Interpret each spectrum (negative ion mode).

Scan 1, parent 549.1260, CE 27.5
59.0138/11 = C2H3O2-
71.0138/5 = C3H3O2-
135.0298/9 = C4H7O5-
227.0348/36 = C13H7O4-
229.0504/6 = C13H9O4-
255.0297/70
256.0350/8
284.0324/100 = C15H8O6-•
285.0397/44
549.1254/78 = C25H25O14- (precursor)
Result: Tentatively O=c1c(OC2OC(CO)C(O)C2OC2OCC(O)C(O)C2O)c(-c2ccc(O)cc2)oc2cc(O)cc(O)c12 or a related isomer (C25H26O14, [M-H]-). Class: Flavonoids. (p = 0.53).
Chance of each structure for C25H26O14 [M-H]-: 35% O=c1c(OC2OC(CO)C(O)C2OC2OCC(O)C(O)C2O)c(-c2ccc(O)cc2)oc2cc(O)cc(O)c12 | 65% something else

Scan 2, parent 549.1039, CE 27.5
77.0396/1
121.0296/100 = C7H5O2-
122.0329/2
165.0193/54 = C8H5O4-
181.0660/3
197.0608/2
225.0556/1
417.0973/2
505.1136/2
549.1038/25 = C28H21O12- (precursor)
Result: Tentatively O=C(O)c1ccc(C(=O)OCCOC(=O)c2ccc(C(=O)OCCOC(=O)c3ccc(C(=O)O)cc3)cc2)cc1 or a related isomer (C28H22O12, [M-H]-). (p = 0.50).
Chance of each structure for C28H22O12 [M-H]-: 38% O=C(O)c1ccc(C(=O)OCCOC(=O)c2ccc(C(=O)OCCOC(=O)c3ccc(C(=O)O)cc3)cc2)cc1 | 62% something else

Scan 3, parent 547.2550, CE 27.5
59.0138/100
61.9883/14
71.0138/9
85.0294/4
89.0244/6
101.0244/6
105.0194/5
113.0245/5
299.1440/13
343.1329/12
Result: Low-mass fragments fit 113.0245 C5H5O3-, 101.0244 C4H5O3-, 89.0244 C3H5O3-, 71.0138 C3H3O2-, 59.0138 C2H3O2-.

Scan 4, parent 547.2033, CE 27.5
59.0138/36 = C2H3O2-
71.0138/11 = C3H3O2-
73.0294/11 = C3H5O2-
101.0245/9 = C4H5O3-
135.0299/8 = C4H7O5-
163.0764/14 = C10H11O2-
298.1417/20
299.1492/31
503.2137/100 = C23H35O12-
504.2162/11
Result: Tentative composition C24H35O14-. (p = 0.61).

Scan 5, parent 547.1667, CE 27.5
59.0138/30 = C2H3O2-
71.0137/9 = C3H3O2-
88.9882/7 = C2HO4-
89.0244/7 = C3H5O3-
117.0346/12 = C8H5O-
119.0502/30 = C8H7O-
145.0295/100 = C9H5O2-
163.0401/47 = C9H7O3-
205.0510/8 = C11H9O4-
325.0927/60 = C15H17O8-
Result: Tentatively O=C(C=Cc1ccc(O)cc1)OCC1OC(O)C(OC2OC(CO)C(O)C(O)C2O)C(O)C1O or a related isomer (C21H28O13, [M+CH3COO]-). (p = 0.61).
Chance of each structure for C21H28O13 [M+CH3COO]-: 6% O=C(C=Cc1ccc(O)cc1)OCC1OC(OC2(CO)OC(CO)C(O)C2O)C(O)C(O)C1O | 6% O=C(C=Cc1ccc(O)cc1)OCC1OC(O)C(OC2OC(CO)C(O)C(O)C2O)C(O)C1O | 88% something else

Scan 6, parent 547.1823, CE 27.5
59.0138/11 = C2H3O2-
61.9883/57
71.0138/4 = C3H3O2-
147.0453/6 = C9H7O2-
207.1178/10 = C16H15-
251.1076/34 = C17H15O2-
295.0973/100 = C18H15O4-
296.1008/6
459.1658/35 = C24H27O9-
547.1825/32 = C27H31O12- (precursor)
Result: Tentative composition C27H31O12-. (p = 0.57).

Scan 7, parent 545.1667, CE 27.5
59.0138/42 = C2H3O2-
71.0138/23 = C3H3O2-
89.0245/31 = C3H5O3-
101.0245/11 = C4H5O3-
105.0194/100 = C3H5O4-
113.0245/9 = C5H5O3-
119.0350/11 = C4H7O4-
147.0452/5 = C9H7O2-
179.0561/11 = C6H11O6-
295.0974/11 = C18H15O4-
Result: C27H29O12-; most likely C27H30O12 as [M-H]-. No structure assigned. (p = 0.78).

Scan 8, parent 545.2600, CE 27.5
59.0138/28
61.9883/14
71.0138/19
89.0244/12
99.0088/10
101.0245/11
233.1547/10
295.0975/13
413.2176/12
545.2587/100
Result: Precursor loses C5H8O4 to 413.2176. Low-mass fragments fit 101.0245 C4H5O3-, 99.0088 C4H3O3-, 89.0244 C3H5O3-, 71.0138 C3H3O2-, 59.0138 C2H3O2-. Commonly read as 89.0244 (lactate), though other structures fit.

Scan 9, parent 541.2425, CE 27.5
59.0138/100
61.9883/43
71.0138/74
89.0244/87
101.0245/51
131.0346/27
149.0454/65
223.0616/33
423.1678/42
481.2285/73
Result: Low-mass fragments fit 101.0245 C4H5O3-, 89.0244 C3H5O3-, 71.0138 C3H3O2-, 59.0138 C2H3O2-. Commonly read as 89.0244 (lactate), though other structures fit.

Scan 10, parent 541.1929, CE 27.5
59.0138/71 = C2H3O2-
61.9884/100
71.0139/47 = C3H3O2-
75.0087/20 = C2H3O3-
89.0245/61 = C3H5O3-
101.0243/26 = C4H5O3-
119.0349/20 = C4H7O4-
151.0398/34 = C8H7O3-
268.0734/20
283.0972/48
Result: The ion is C25H33O13-. (p = 0.99).

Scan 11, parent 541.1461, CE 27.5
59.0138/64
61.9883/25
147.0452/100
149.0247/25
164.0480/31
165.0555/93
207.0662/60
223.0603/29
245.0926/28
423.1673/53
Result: Low-mass fragments fit 59.0138 C2H3O2-.

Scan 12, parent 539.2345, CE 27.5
59.0138/12 = C2H3O2-
61.9883/51
71.0139/11 = C3H3O2-
85.0295/8 = C4H5O2-
89.0244/8 = C3H5O3-
101.0244/9 = C4H5O3-
299.1509/10 = C15H23O6-
317.1603/63
479.2130/100 = C21H35O12-
480.2157/8
Result: Tentative composition C23H39O14-. (p = 0.83).

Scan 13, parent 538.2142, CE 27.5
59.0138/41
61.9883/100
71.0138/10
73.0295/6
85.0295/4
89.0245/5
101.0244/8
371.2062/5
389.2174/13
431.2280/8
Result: Low-mass fragments fit 101.0244 C4H5O3-, 73.0295 C3H5O2-, 71.0138 C3H3O2-, 59.0138 C2H3O2-.

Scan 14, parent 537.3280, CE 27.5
59.0138/15 = C2H3O2-
71.0138/9 = C3H3O2-
85.0294/3 = C4H5O2-
89.0245/4 = C3H5O3-
101.0244/5 = C4H5O3-
113.0244/2 = C5H5O3-
357.2640/5
375.2748/16
519.3159/2
537.3277/100 = C26H49O11- (precursor)
Result: C26H49O11-; most likely C26H50O11 as [M-H]-. No structure assigned. (p = 0.99).

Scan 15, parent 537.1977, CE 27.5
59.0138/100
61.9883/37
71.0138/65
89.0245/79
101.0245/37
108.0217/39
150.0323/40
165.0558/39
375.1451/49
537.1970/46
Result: Precursor loses C6H10O5 to 375.1451. Low-mass fragments fit 101.0245 C4H5O3-, 89.0245 C3H5O3-, 71.0138 C3H3O2-, 59.0138 C2H3O2-. Commonly read as 89.0245 (lactate), though other structures fit.

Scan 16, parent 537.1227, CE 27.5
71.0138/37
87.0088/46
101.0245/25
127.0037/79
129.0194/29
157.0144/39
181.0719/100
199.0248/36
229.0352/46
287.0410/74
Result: Tentative formulas, best first: C17H30O17P- (score 0.58, explains 100%); C28H25O9S- (score 0.11, explains 96%). If C17H30O17P-: fragment formulas: 287.0410 C11H11O9-, 229.0352 C9H9O7-, 199.0248 C8H7O6-, 181.0719 C6H13O6-, 157.0144 C6H5O5-, 129.0194 C5H5O4-, 127.0037 C5H3O4-, 101.0245 C4H5O3-, 87.0088 C3H3O3-, 71.0138 C3H3O2-.

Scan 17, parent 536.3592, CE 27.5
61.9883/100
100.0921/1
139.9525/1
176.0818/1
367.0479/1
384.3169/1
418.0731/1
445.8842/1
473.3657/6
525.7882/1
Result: Tentative composition C30H50NO7-. (p = 0.79).

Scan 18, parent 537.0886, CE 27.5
59.0138/13 = C2H3O2-
60.9931/17 = CHO3-
71.0139/7 = C3H3O2-
88.9881/100 = C2HO4-
151.0037/7
255.0298/8
271.0245/17
300.0273/41
301.0349/28
447.0930/65 = C21H19O11-
Result: Tentative composition C23H21O15-. Class: Flavonoids. (p = 0.79).

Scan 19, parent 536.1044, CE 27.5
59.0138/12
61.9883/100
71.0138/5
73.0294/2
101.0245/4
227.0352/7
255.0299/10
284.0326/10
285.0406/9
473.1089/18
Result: Tentative formulas, best first: C23H22NO14- (score 0.89, explains 97%). If C23H22NO14-: assigned ions: 285.0406 C15H9O6-, 227.0352 C13H7O4-, 71.0138 C3H3O2-, 59.0138 C2H3O2-.

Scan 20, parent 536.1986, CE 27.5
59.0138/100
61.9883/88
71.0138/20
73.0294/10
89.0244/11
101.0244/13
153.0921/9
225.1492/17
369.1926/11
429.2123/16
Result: Low-mass fragments fit 101.0244 C4H5O3-, 89.0244 C3H5O3-, 73.0294 C3H5O2-, 71.0138 C3H3O2-, 59.0138 C2H3O2-.

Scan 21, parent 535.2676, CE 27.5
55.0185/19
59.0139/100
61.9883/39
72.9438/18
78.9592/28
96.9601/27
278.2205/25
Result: Low-mass fragments fit 59.0139 C2H3O2-, 55.0185 C3H3O-.

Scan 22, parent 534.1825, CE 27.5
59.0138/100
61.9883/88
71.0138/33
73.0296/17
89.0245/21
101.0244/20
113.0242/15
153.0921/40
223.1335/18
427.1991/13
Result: Low-mass fragments fit 113.0242 C5H5O3-, 101.0244 C4H5O3-, 89.0245 C3H5O3-, 73.0296 C3H5O2-, 71.0138 C3H3O2-, 59.0138 C2H3O2-. Commonly read as 113.0242 (hexuronic acid or hexose fragment), 89.0245 (lactate), though other structures fit.

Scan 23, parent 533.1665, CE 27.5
59.0138/18 = C2H3O2-
121.0296/15 = C7H5O2-
134.0374/59 = C8H6O2-•
149.0243/23 = C8H5O3-
150.0323/55 = C8H6O3-•
165.0556/57 = C9H9O3-
178.0269/25 = C9H6O4-•
193.0505/100 = C10H9O4-
195.0662/41 = C10H11O4-
341.1031/56 = C19H17O6-
Result: C26H29O12-; most likely C26H30O12 as [M-H]-. No structure assigned. (p = 0.84).

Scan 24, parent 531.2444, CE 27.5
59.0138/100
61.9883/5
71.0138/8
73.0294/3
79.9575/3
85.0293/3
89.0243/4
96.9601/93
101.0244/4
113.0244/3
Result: Low-mass fragments fit 71.0138 C3H3O2-, 59.0138 C2H3O2-.

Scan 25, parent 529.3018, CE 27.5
59.0138/9 = C2H3O2-
71.0138/6 = C3H3O2-
89.0244/6 = C3H5O3-
101.0244/8 = C4H5O3-
195.1390/8 = C12H19O2-
223.1340/5 = C13H19O3-
253.0930/27 = C9H17O8-
275.2010/6
293.2123/100 = C18H29O3-
294.2155/6
Result: Tentatively the lipid MGMG 18:3;O (C27H46O10, [M-H]-). (p = 0.59).

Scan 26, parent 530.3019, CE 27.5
61.9883/2
78.9590/19
152.9957/3
168.0432/3
224.0693/8
242.0799/2
255.2329/100 = C16H31O2-
256.2366/6
480.3093/64 = C23H47NO7P-
481.3127/6
Result: Likely the lipid LPC 16:0 (C24H50NO7P, [M+Cl]-). (p = 0.85).

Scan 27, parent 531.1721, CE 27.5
59.0138/100 = C2H3O2-
69.0346/37 = C4H5O-
71.0138/22 = C3H3O2-
89.0244/20 = C3H5O3-
99.0086/10 = C4H3O3-
101.0244/13 = C4H5O3-
163.1129/33 = C11H15O-
185.0090/31 = C7H5O6-
387.1658/63 = C18H27O9-
429.1759/41
Result: C23H31O14-; most likely C23H32O14 as [M-H]-. No structure assigned. (p = 0.72).

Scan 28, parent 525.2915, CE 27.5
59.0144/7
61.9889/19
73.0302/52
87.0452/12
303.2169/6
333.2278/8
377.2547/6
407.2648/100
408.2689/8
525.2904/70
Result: Low-mass fragments fit 87.0452 C4H7O2-, 73.0302 C3H5O2-, 59.0144 C2H3O2-.

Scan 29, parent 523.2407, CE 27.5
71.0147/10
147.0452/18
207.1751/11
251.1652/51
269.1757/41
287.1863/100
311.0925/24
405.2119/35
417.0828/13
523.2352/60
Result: No annotation.

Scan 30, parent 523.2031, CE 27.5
59.0138/52 = C2H3O2-
71.0138/32 = C3H3O2-
73.0296/12 = C3H5O2-
89.0244/21 = C3H5O3-
101.0244/17 = C4H5O3-
181.1234/45 = C11H17O2-
225.1132/100 = C12H17O4-
405.1751/53
463.2125/19
523.2029/94 = C22H35O14- (precursor)
Result: C22H35O14-; most likely C22H36O14 as [M-H]-. No structure assigned. Class: Fatty Acyls. (p = 0.88).

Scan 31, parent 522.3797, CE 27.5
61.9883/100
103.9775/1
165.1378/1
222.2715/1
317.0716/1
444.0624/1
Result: Tentative composition C30H52NO6-. (p = 0.74).

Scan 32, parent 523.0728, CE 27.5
59.0138/100 = C2H3O2-
61.9883/54
71.0138/59 = C3H3O2-
73.0295/49 = C3H5O2-
88.9881/62 = C2HO4-
300.0276/40 = C15H8O7-•
317.1969/51
331.1761/47
405.2502/52
433.0773/47 = C20H17O11-
Result: Tentative composition C22H19O15-. (p = 0.63).

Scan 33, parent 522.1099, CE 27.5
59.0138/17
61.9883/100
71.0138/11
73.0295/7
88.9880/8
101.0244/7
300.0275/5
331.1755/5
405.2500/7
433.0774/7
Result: Low-mass fragments fit 101.0244 C4H5O3-, 73.0295 C3H5O2-, 71.0138 C3H3O2-, 59.0138 C2H3O2-.

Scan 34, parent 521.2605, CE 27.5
59.0138/24 = C2H3O2-
71.0138/19 = C3H3O2-
73.0295/25 = C3H5O2-
89.0244/15 = C3H5O3-
171.1028/19 = C9H15O3-
215.1287/63 = C11H19O4-
241.1445/27 = C13H21O4-
315.1815/50 = C16H27O6-
403.2335/26 = C20H35O8-
521.2603/100 = C24H41O12- (precursor)
Result: C24H41O12-; most likely C24H42O12 as [M-H]-. No structure assigned. (p = 0.73).

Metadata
Species named by the depositors: Euonymus alatus
Acquired on: Q Exactive
Title: Reference metabolome of Euonymus alatus, several tissues, redundant spectra removed
